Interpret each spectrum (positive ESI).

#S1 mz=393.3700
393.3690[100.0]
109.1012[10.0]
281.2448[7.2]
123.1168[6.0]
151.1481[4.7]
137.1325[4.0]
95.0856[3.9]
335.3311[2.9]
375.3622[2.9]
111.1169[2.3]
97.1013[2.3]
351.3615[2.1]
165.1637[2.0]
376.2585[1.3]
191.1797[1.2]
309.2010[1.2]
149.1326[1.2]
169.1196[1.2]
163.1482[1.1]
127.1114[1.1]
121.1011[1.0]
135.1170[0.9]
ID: Losses from the precursor: C2H2O to 351.3615. Low-mass fragments fit 165.1637 C12H21+, 163.1482 C12H19+, 151.1481 C11H19+, 149.1326 C11H17+, 137.1325 C10H17+, 135.1170 C10H15+, 123.1168 C9H15+, 121.1011 C9H13+, 111.1169 C8H15+, 109.1012 C8H13+, 97.1013 C7H13+, 95.0856 C7H11+. tR 31.3 min.

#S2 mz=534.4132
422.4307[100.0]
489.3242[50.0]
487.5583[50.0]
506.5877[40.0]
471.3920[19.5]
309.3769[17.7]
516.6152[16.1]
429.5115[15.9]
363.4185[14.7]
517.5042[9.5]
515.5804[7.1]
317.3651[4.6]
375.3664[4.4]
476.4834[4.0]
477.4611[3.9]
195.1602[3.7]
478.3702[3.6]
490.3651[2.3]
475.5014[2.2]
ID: Ion formula probably C30H57NNaO5+. This scan alone may not settle the call. tR 30.1 min.

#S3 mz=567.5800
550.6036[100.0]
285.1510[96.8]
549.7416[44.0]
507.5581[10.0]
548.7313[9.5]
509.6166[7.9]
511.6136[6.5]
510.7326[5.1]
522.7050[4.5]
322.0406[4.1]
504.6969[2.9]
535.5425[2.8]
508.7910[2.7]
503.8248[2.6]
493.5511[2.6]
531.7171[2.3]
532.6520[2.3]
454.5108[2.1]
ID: The ion is C36H75N2O2+. This scan alone may not settle the call. Some main peaks are unassigned, so the spectrum may be mixed. tR 31.9 min.

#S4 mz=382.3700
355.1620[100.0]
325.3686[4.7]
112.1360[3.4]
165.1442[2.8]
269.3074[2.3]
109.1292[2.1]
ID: Ion formula probably C24H48NO2+. This scan alone may not settle the call. Some main peaks are unassigned, so the spectrum may be mixed. tR 34.5 min.

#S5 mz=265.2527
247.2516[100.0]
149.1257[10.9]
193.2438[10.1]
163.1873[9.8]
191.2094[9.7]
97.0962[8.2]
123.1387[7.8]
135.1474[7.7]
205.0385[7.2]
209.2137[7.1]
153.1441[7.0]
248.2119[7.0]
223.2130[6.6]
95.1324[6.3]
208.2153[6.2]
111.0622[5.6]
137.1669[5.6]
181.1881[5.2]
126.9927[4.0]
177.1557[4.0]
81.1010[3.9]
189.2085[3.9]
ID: Ion formula probably C18H33O+. Possibly formed in the source. Some main peaks are unassigned, so the spectrum may be mixed. tR 29.0 min.

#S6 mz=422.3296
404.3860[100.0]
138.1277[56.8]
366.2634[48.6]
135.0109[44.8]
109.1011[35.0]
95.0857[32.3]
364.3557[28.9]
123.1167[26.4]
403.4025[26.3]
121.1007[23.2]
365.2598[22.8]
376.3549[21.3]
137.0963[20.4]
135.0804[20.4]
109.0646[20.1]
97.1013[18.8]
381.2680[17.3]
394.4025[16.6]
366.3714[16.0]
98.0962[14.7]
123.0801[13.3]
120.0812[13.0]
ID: Low-mass fragments fit 138.1277 C9H16N+, 137.0963 C9H13O+, 123.1167 C9H15+, 121.1007 C9H13+, 120.0812 C8H10N+, 109.1011 C8H13+, 98.0962 C6H12N+, 97.1013 C7H13+, 95.0857 C7H11+. tR 37.1 min.

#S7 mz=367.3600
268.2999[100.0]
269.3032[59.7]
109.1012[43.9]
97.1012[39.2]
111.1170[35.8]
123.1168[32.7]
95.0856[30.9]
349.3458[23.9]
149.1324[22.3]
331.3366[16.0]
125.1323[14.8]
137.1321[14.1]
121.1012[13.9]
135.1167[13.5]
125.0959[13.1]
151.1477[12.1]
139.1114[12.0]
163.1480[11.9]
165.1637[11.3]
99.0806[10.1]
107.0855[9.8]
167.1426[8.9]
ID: Low-mass fragments fit 165.1637 C12H21+, 163.1480 C12H19+, 151.1477 C11H19+, 149.1324 C11H17+, 137.1321 C10H17+, 135.1167 C10H15+, 125.1323 C9H17+, 123.1168 C9H15+, 121.1012 C9H13+, 111.1170 C8H15+, 109.1012 C8H13+, 107.0855 C8H11+, 97.1012 C7H13+, 95.0856 C7H11+. tR 39.4 min.

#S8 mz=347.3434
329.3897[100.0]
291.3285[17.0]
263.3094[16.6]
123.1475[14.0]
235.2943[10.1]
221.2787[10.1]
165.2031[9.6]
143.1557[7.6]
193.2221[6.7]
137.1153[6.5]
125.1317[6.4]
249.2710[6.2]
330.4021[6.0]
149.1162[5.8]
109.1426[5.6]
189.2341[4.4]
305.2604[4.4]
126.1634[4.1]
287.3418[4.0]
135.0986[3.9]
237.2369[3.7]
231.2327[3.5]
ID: Low-mass fragments fit 125.1317 C9H17+. tR 29.1 min.

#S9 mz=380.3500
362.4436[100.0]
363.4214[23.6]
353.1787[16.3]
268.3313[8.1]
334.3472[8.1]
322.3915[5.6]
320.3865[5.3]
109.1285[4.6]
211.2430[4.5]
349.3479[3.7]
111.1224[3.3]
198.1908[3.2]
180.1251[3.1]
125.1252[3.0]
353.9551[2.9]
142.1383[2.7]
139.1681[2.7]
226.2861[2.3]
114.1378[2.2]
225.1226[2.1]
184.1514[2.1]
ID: Ion formula probably C24H46NO2+. Another ion of the same compound would help confirm this. Some main peaks are unassigned, so the spectrum may be mixed. tR 37.5 min.

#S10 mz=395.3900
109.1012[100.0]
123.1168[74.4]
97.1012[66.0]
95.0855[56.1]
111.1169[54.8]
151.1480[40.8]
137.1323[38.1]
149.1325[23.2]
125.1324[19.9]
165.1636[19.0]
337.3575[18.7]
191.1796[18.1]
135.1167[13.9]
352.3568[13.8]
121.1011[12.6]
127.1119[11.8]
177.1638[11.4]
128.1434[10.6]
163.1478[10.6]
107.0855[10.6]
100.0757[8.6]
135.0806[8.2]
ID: C26H51O2+; most likely C26H50O2 as [M+H]+. No structure assigned. tR 36.0 min.
Fragment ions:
191.1796 C14H23+
177.1638 C13H21+
165.1636 C12H21+
163.1478 C12H19+
151.1480 C11H19+
149.1325 C11H17+
137.1323 C10H17+
135.1167 C10H15+
127.1119 C8H15O+
125.1324 C9H17+
123.1168 C9H15+
121.1011 C9H13+
111.1169 C8H15+
109.1012 C8H13+
107.0855 C8H11+
97.1012 C7H13+
95.0855 C7H11+

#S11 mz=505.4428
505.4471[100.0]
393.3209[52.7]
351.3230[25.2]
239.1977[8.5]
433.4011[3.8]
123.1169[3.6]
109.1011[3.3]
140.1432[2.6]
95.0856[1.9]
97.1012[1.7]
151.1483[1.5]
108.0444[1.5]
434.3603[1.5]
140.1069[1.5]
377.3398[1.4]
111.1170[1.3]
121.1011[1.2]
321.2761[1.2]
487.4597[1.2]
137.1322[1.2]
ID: Low-mass fragments fit 123.1169 C9H15+, 109.1011 C8H13+. tR 35.8 min.

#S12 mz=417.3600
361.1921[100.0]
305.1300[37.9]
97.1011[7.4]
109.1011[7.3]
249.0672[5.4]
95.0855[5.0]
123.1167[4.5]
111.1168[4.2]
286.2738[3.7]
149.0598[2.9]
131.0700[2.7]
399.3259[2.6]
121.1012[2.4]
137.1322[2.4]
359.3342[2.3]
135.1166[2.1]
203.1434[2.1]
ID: Ion formula probably C24H49O5+. Some main peaks are unassigned, so the spectrum may be mixed. tR 28.5 min.

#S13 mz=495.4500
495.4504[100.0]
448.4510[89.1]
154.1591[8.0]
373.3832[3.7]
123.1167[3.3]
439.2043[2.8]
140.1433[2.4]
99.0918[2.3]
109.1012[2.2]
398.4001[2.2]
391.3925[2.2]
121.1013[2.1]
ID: Ranked ion formulas (unconfirmed): C30H59N2O3+, score 0.53. Top candidate: [M+H]+ of C30H58N2O3. Under C30H59N2O3+: peaks explained: 373.3832 C27H49+, 154.1591 C10H20N+. tR 34.5 min.

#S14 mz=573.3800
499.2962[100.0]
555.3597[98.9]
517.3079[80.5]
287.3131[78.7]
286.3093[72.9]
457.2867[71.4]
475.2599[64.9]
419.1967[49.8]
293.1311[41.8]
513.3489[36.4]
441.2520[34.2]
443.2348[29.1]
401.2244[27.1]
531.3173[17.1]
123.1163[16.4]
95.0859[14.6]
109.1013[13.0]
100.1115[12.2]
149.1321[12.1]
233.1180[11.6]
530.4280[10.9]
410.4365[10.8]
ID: Low-mass fragments fit 149.1321 C11H17+, 123.1163 C9H15+, 109.1013 C8H13+, 100.1115 C6H14N+, 95.0859 C7H11+. tR 34.2 min.

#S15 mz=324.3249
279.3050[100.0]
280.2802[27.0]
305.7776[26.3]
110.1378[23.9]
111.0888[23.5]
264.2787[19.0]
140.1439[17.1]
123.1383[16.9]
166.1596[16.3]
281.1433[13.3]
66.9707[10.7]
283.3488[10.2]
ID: Ion formula probably C21H42NO+. tR 37.7 min.

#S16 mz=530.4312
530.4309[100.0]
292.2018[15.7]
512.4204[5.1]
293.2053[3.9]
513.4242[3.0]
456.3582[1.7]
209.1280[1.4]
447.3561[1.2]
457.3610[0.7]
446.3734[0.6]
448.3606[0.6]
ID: C32H56N3O3+; most likely C32H55N3O3 as [M+H]+. No structure assigned. tR 34.6 min.
Candidates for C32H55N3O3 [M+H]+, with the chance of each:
CCCCCCCCCCCCCCCC(=O)Nc1cc(NC(=O)C(C)(C)C)cc(NC(=O)C(C)(C)C)c1 (in silico): 17%
none of these: 83%
Fragment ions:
530.4309 C32H56N3O3+ precursor
512.4204 C32H54N3O2+
456.3582 C28H46N3O2+
447.3561 C27H47N2O3+
446.3734 C27H48N3O2+
292.2018 C16H26N3O2+
209.1280 C11H17N2O2+

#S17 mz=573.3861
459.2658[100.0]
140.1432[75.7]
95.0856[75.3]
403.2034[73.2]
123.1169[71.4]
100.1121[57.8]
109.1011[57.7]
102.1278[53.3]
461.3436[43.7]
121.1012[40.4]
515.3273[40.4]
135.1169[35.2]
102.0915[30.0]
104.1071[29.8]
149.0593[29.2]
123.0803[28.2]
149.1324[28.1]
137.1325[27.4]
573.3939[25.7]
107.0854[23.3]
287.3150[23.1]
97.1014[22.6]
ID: Low-mass fragments fit 149.1324 C11H17+, 140.1432 C9H18N+, 137.1325 C10H17+, 135.1169 C10H15+, 123.1169 C9H15+, 121.1012 C9H13+, 109.1011 C8H13+, 107.0854 C8H11+, 104.1071 C5H14NO+, 102.1278 C6H16N+, 100.1121 C6H14N+, 97.1014 C7H13+, 95.0856 C7H11+. Often a marker: 104.1071 (choline); isomers are possible. tR 33.1 min.

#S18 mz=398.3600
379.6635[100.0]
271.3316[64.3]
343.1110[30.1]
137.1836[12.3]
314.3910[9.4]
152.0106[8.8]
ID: The ion is C24H48NO3+. This scan alone may not settle the call. Some main peaks are unassigned, so the spectrum may be mixed. tR 37.5 min.

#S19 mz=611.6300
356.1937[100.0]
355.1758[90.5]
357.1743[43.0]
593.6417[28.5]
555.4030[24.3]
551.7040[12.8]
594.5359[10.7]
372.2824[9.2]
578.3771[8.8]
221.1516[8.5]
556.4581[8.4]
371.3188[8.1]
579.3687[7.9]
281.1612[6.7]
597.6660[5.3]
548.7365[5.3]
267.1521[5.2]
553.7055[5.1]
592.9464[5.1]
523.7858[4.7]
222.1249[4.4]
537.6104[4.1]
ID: Reads as siloxane background ion. This scan alone may not settle the call. tR 36.8 min.

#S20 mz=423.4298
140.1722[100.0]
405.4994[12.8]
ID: Ion formula probably C27H55N2O+. Some main peaks are unassigned, so the spectrum may be mixed. tR 28.0 min.

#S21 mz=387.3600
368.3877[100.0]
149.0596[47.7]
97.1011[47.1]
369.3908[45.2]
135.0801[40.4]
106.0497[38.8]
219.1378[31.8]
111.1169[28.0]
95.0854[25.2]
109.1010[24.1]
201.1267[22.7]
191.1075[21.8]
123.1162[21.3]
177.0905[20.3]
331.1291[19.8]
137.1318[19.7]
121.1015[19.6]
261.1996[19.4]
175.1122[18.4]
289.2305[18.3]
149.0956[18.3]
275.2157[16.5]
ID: Low-mass fragments fit 137.1318 C10H17+, 123.1162 C9H15+, 121.1015 C9H13+, 111.1169 C8H15+, 109.1010 C8H13+, 106.0497 C3H8NO3+, 97.1011 C7H13+, 95.0854 C7H11+. tR 35.1 min.

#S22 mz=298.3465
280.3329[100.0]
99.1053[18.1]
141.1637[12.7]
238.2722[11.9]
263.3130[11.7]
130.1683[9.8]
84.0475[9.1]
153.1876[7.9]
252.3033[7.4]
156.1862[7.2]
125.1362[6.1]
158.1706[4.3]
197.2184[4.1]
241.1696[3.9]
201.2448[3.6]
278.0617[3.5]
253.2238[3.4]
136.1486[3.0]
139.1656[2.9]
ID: The ion is C20H44N+. tR 39.7 min.

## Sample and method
Organism or sample type: Homo sapiens
Acquired on: LTQ Orbitrap Velos
Run details: method: lipidomics LC-MS/MS positive mode, HSS T3 column, LTQ Orbitrap Velos; time: 24 h; treatment: mock infection; material: primary human airway epithelial cells
Study: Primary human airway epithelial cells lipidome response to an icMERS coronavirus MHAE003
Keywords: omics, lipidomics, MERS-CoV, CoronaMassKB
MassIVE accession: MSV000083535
